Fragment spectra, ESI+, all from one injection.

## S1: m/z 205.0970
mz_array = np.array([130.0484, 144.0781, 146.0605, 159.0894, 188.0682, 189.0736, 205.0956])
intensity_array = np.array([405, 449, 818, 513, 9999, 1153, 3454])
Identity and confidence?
The ion is C11H13N2O2+. This scan alone may not settle the call. Elutes at 0.8 min.

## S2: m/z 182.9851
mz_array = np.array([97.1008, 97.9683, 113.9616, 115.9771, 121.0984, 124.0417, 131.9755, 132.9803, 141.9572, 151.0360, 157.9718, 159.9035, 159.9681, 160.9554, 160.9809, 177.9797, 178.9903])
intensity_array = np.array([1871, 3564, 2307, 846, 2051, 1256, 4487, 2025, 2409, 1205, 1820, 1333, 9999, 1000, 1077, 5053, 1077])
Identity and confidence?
Likely inorganic or metal-containing ion. Elutes at 0.8 min.

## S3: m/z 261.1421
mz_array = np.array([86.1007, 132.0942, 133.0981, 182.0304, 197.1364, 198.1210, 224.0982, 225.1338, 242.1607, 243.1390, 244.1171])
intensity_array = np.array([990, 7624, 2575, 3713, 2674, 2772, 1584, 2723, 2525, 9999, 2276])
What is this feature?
The ion is C11H21N2O5+. This scan alone may not settle the call. Elutes at 0.9 min.

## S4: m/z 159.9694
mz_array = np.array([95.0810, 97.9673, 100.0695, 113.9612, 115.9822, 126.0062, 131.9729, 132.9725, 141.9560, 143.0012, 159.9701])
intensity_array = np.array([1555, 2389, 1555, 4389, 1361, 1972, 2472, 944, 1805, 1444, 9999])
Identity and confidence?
Ion formula probably C4H2NO4S+. This scan alone may not settle the call. Elutes at 0.9 min.

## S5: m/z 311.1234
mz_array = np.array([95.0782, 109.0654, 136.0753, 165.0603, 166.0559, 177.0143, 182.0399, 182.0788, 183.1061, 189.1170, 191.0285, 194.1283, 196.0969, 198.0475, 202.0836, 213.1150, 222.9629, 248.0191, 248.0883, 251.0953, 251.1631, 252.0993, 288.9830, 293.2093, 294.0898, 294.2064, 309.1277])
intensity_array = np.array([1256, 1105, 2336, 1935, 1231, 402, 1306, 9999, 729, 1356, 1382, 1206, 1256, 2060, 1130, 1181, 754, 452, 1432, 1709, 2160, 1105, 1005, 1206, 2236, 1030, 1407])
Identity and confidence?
Low-mass fragments fit 109.0654 C7H9O+. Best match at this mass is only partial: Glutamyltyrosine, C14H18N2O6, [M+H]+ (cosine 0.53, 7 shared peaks). Elutes at 0.9 min.

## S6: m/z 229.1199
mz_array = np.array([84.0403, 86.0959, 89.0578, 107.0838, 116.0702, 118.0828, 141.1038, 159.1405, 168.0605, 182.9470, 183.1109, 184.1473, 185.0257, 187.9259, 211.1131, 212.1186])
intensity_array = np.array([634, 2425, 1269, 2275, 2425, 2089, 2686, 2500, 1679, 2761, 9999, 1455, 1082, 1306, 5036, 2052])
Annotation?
Low-mass fragments fit 86.0959 C5H12N+. Elutes at 0.9 min.

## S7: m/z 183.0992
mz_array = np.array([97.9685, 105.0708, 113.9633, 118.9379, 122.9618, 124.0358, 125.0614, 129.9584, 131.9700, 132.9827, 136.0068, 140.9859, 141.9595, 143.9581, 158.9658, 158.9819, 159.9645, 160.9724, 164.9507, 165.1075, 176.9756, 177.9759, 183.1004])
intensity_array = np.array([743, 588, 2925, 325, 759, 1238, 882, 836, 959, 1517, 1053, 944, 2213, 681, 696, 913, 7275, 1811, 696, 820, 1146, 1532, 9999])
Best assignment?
Likely inorganic or metal-containing ion. This scan alone may not settle the call. Elutes at 1.0 min.

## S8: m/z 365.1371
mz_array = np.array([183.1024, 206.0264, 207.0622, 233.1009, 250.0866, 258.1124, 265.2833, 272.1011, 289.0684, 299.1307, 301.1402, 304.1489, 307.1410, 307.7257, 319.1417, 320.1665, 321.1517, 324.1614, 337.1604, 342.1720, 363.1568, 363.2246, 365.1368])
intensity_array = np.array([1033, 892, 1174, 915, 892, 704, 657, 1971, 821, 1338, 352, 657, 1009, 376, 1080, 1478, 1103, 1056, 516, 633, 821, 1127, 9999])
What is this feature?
Ion formula probably C20H22NaO5+. This ion alone may not settle the call. Elutes at 1.1 min.

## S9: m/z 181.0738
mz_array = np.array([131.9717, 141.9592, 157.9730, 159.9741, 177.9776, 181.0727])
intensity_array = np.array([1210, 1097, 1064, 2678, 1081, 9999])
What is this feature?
Likely inorganic or metal-containing ion. This scan alone may not settle the call. Elutes at 1.1 min.

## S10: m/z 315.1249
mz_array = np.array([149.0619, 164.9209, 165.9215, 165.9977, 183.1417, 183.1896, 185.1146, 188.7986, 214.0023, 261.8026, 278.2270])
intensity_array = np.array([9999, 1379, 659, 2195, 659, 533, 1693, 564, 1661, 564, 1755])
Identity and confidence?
Ion formula probably C18H19O5+. This scan alone may not settle the call. Some main peaks are unassigned, so the spectrum may be mixed. Elutes at 1.1 min.

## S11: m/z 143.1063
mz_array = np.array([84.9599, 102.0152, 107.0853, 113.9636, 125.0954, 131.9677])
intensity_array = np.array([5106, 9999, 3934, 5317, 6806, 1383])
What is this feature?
Precursor loses H2O to 125.0954, 2 H2O to 107.0853. Elutes at 1.2 min.

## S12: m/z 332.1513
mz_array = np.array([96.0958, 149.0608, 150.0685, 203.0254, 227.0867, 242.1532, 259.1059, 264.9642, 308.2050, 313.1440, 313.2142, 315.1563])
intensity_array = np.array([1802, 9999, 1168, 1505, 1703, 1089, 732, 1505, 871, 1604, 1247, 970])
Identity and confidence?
The ion is C18H22NO5+. This scan alone may not settle the call. Elutes at 1.2 min.

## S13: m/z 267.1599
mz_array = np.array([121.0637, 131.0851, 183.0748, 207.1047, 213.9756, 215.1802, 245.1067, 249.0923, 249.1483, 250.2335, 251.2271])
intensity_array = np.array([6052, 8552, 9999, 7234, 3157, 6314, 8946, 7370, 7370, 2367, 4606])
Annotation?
Precursor loses H2O to 249.1483. Low-mass fragments fit 131.0851 C10H11+. Elutes at 1.3 min.

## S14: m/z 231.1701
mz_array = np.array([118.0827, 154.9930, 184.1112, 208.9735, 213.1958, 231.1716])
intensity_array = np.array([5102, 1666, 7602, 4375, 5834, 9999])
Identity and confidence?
Ion formula probably C11H23N2O3+. This scan alone may not settle the call. Elutes at 1.3 min.

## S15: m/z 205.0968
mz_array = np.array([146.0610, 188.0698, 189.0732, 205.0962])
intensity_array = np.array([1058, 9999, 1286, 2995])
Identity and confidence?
Likely Tryptophan, NC(Cc1c[nH]c2ccccc12)C(=O)O (C11H12N2O2, [M+H]+). Class: Indoles and derivatives. Elutes at 1.4 min.
Annotated peaks: m/z 205.0962 C11H13N2O2+ (precursor); m/z 188.0698 C11H10NO2+ loss of NH3
Chance of each structure for C11H12N2O2 [M+H]+: 0.78 Tryptophan, NC(Cc1c[nH]c2ccccc12)C(=O)O; 0.22 other

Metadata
Sample origin: Homo sapiens
MS platform: maXis
Preparation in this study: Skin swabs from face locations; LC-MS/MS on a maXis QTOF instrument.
Sample metadata: treatment: no cleanser (washout, water only); time: end of washout, week 4; material: facial skin swab
Dataset: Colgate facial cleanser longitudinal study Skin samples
